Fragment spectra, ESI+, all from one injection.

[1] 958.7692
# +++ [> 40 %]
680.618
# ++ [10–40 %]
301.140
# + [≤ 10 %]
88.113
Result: Ion formula probably C56H105NNaO9+. Another ion of the same compound would help confirm this. Confidence 0.56. Retention time: 9.3 min.
Fragment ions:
88.113: C5H14N+
301.140: C16H22NaO4+

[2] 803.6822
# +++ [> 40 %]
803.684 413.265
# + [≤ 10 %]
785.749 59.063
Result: Ion formula probably C49H91N2O6+. Another ion of the same compound would help confirm this. Confidence 0.51. Retention time: 9.4 min.
Fragment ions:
413.265: C21H37N2O6+
803.684: C49H91N2O6+ (precursor)

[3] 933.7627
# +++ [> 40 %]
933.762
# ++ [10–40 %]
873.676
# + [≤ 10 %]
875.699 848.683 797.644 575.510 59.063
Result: Ion formula probably C59H101N2O6+. Another ion of the same compound would help confirm this. Retention time: 9.8 min.

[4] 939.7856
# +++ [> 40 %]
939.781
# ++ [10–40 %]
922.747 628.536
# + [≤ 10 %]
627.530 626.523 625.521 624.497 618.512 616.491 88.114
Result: Ion formula probably C59H104NO7+. The selected precursor is its M+1 isotope peak. Confidence 0.69. Retention time: 10.0 min.

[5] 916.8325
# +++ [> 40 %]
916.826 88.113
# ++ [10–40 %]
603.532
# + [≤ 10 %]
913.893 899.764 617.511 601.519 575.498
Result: Ion formula C58H110NO6+; adduct and structure open. A better scan would help confirm this. Retention time: 10.2 min.

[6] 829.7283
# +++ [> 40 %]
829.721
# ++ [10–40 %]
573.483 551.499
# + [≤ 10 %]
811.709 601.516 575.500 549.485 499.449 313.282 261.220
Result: Ion formula C53H97O6+; adduct and structure open. A better scan would help confirm this. Retention time: 10.2 min.

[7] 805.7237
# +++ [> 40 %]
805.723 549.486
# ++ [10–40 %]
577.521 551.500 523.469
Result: Ion formula probably C51H97O6+. Another ion of the same compound would help confirm this. Confidence 0.79. Retention time: 10.4 min.
Fragment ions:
523.469: C33H63O4+
549.486: C35H65O4+
551.500: C35H67O4+
577.521: C37H69O4+
805.723: C51H97O6+ (precursor)

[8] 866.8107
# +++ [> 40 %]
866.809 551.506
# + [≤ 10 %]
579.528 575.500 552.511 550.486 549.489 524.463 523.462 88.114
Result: Likely formula C54H104O6 ([M+NH4]+, ion C54H108NO6+). Class: Glycerolipids. A better scan would help confirm this. Confidence 0.84. Retention time: 10.4 min.
Fragment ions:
524.463: C32H62NO4+
551.506: C35H67O4+
866.809: C54H108NO6+ (precursor)

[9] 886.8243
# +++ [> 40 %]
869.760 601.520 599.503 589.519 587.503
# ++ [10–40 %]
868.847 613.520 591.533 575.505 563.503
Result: Formula: undetermined. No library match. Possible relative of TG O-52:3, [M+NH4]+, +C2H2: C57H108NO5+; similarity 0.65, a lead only. Retention time: 10.4 min.

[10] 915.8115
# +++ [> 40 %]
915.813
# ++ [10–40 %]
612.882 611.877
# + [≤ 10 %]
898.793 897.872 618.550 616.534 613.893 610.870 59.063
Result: Ion formula probably C57H107N2O6+. Another ion of the same compound would help confirm this. Retention time: 10.5 min.

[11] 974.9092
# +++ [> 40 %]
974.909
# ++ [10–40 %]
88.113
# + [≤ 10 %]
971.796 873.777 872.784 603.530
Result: Ion formula probably C62H120NO6+. Confidence 0.63. Retention time: 10.9 min.

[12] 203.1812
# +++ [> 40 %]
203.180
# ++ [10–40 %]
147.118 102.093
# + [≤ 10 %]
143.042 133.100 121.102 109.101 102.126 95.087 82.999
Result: Possibly a dimer of the ion at 102.093. Losses from the precursor: C4H8 to 147.118. Low-mass fragments fit 121.102 C9H13+. Formula: undetermined. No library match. Retention time: 10.9 min.

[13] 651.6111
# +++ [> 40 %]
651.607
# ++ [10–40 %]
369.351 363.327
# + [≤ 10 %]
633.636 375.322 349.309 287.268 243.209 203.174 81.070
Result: A weak lead: CE 18:1, C45H78O2, [M+H]+. Confidence 0.60. Retention time: 11.0 min.
Fragment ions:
81.070: C6H9+
243.209: C18H27+
349.309: C23H41O2+
363.327: C24H43O2+
369.351: C27H45+
651.607: C45H79O2+ (precursor)

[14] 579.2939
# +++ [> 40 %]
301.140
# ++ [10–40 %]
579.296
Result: Ion formula probably C32H44NaO8+. A better scan would help confirm this. Confidence 0.79. Retention time: 11.1 min.
Fragment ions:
301.140: C16H22NaO4+
579.296: C32H44NaO8+ (precursor)

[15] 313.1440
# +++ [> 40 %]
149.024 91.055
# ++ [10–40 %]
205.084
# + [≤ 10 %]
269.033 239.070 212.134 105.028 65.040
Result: [M+H]+ of C19H20O4; probably Benzyl butyl phthalate, CCCCOC(=O)c1ccccc1C(=O)OCc1ccccc1 or a near isomer. Class: Benzene and substituted derivatives. Confidence 0.80. Retention time: 11.2 min.
Fragment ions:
91.055: C7H7+
149.024: C8H5O3+
205.084: C12H13O3+
239.070: C15H11O3+ (loss of C4H10O)
Ranked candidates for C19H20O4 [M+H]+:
Benzyl butyl phthalate, CCCCOC(=O)c1ccccc1C(=O)OCc1ccccc1: 0.44
none of these: 0.56

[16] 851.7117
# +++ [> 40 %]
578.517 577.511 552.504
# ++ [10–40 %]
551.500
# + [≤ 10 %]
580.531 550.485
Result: Ion formula C53H96NaO6+; adduct and structure open. Another ion of the same compound would help confirm this. Retention time: 11.3 min.

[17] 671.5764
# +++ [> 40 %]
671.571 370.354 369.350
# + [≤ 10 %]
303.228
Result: Ion formula probably C45H76NaO2+. Retention time: 11.3 min.

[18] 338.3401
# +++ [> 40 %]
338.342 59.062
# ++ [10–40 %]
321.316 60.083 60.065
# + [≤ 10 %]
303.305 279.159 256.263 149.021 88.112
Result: Ion formula C22H44NO+; adduct and structure open. Retention time: 12.0 min.

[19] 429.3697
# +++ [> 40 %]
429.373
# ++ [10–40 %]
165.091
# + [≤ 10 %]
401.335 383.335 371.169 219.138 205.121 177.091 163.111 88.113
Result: Ion formula C29H49O2+; adduct and structure open. A better scan would help confirm this. Confidence 0.97. Retention time: 12.2 min.
Fragment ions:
163.111: C11H15O+
165.091: C10H13O2+
177.091: C11H13O2+
205.121: C13H17O2+
219.138: C14H19O2+
429.373: C29H49O2+ (precursor)

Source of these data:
Sample origin: Homo sapiens
Material: serum
Treatment: subcutaneous leptin
Clinical group: fatty liver disease (NAFLD)
Method: positive mode QTOF
Time: 12 months
Title: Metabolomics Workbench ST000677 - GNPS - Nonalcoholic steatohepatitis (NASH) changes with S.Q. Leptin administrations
